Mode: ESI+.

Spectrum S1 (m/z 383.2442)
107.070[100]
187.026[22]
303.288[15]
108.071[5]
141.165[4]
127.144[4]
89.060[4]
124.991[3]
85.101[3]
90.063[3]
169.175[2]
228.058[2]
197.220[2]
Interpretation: Likely 2-(2-tetradecoxyethoxy)ethyl hydrogen sulfate, CCCCCCCCCCCCCCOCCOCCOS(=O)(=O)O or a close isomer (C18H38O6S, [M+H]+). Likely class: Organic sulfuric acids and derivatives. (p = 0.73). RT 6.5 min.
Annotated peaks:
  107.070: C4H11O3+
  187.026: C4H11O6S+
  303.288: C18H39O3+
Structure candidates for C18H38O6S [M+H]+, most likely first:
  2-(2-tetradecoxyethoxy)ethyl hydrogen sulfate, CCCCCCCCCCCCCCOCCOCCOS(=O)(=O)O, p=73%
  other, p=27%

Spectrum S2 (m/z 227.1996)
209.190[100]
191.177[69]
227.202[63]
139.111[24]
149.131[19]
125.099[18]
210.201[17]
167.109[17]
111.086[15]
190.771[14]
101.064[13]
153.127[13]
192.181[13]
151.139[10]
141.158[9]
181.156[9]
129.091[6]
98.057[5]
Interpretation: Likely formula C14H26O2 ([M+H]+, ion C14H27O2+). RT 6.5 min.

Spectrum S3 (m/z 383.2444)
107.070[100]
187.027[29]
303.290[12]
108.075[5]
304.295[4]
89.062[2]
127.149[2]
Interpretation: Likely 2-(2-tetradecoxyethoxy)ethyl hydrogen sulfate, CCCCCCCCCCCCCCOCCOCCOS(=O)(=O)O or a close isomer (C18H38O6S, [M+H]+). Likely class: Organic sulfuric acids and derivatives. (p = 0.75). RT 6.5 min.
Annotated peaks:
  107.070: C4H11O3+
  187.027: C4H11O6S+
  303.290: C18H39O3+
Structure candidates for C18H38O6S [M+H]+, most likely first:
  2-(2-tetradecoxyethoxy)ethyl hydrogen sulfate, CCCCCCCCCCCCCCOCCOCCOS(=O)(=O)O, p=75%
  other, p=25%

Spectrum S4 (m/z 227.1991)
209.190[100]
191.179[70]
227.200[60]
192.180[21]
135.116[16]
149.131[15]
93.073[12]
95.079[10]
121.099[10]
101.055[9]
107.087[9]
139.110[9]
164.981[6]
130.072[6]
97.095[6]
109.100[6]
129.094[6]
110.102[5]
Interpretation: Likely formula C14H26O2 ([M+H]+, ion C14H27O2+). A better scan would help confirm this. (p = 0.89). RT 6.5 min.
Annotated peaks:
  109.100: C8H13+
  149.131: C11H17+
  191.179: C14H23+
  209.190: C14H25O+
  227.200: C14H27O2+ (precursor)

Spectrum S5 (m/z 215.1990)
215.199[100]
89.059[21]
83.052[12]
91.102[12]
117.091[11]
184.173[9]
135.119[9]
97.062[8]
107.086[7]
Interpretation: The ion is C13H27O2+. A better scan would help confirm this. RT 6.5 min.

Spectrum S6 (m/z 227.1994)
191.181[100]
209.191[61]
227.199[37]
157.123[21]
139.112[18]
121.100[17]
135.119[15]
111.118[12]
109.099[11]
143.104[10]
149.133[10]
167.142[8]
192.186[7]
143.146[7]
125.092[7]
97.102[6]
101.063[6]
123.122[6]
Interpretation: The ion is C14H27O2+. A better scan would help confirm this. RT 6.5 min.

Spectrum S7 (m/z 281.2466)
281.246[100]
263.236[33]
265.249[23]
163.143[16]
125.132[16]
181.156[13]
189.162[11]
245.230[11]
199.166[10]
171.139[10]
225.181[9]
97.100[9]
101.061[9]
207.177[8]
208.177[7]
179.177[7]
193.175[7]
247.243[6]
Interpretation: Likely formula C18H32O2 ([M+H]+, ion C18H33O2+). RT 6.5 min.

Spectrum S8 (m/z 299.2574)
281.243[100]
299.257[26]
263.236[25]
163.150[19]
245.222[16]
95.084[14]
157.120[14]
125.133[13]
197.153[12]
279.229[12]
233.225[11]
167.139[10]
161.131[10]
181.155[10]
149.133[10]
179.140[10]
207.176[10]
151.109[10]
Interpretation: The ion is C18H35O3+. RT 6.5 min.

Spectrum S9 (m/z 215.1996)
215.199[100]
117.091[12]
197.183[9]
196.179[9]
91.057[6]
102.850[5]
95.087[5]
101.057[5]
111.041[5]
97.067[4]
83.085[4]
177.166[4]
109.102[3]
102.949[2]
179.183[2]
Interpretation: Likely formula C13H26O2 ([M+H]+, ion C13H27O2+). RT 6.5 min.

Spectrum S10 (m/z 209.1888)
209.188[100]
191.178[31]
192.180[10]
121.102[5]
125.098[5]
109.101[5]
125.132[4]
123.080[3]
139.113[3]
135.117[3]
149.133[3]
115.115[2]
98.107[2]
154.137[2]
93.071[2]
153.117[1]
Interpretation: The ion is C14H25O+. A better scan would help confirm this. (p = 0.97). RT 6.6 min.
Annotated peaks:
  93.071: C7H9+
  109.101: C8H13+
  121.102: C9H13+
  123.080: C8H11O+
  125.132: C9H17+
  135.117: C10H15+
  149.133: C11H17+
  191.178: C14H23+
  209.188: C14H25O+ (precursor)

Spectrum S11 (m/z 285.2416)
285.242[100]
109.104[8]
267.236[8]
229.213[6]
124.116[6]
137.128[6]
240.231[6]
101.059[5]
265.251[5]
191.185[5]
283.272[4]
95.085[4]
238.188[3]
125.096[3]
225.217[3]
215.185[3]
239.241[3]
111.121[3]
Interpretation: Best ion formula, uncertain: C17H33O3+. RT 6.6 min.

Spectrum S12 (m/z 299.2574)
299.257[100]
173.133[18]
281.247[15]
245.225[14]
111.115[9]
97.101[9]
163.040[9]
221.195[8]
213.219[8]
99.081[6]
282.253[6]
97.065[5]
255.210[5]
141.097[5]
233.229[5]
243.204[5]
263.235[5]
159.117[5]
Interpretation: The ion is C18H35O3+. RT 6.6 min.

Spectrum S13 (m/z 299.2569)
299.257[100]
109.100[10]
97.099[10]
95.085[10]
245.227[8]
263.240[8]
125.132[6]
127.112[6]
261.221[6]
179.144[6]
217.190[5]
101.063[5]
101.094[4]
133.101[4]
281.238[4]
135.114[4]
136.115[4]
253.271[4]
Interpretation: The ion is C18H35O3+. RT 6.6 min.

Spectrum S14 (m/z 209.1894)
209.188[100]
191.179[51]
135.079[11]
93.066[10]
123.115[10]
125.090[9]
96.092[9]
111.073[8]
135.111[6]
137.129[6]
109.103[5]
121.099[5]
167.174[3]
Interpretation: Formula candidates: C14H25O+, score 0.68. Mass differences fit H2O to 191.179. RT 6.6 min.

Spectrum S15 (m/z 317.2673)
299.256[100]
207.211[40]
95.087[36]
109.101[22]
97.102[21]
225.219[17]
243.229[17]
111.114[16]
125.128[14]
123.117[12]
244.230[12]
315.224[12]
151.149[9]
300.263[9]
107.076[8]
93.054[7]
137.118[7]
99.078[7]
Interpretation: A weak lead: MG 15:0, C18H36O4, [M+H]+. A better scan would help confirm this. (p = 0.63). RT 6.6 min.
Annotated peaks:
  93.054: C3H9O3+
  97.102: C7H13+
  109.101: C8H13+
  123.117: C9H15+
  151.149: C11H19+
  207.211: C15H27+
  225.219: C15H29O+
  299.256: C18H35O3+

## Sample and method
Source: Homo sapiens
Instrument: maXis
Preparation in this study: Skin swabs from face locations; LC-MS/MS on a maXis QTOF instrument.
Treatment: Colgate facial cleanser
Time: day 14, 4 hours after use
Material: facial skin swab
Data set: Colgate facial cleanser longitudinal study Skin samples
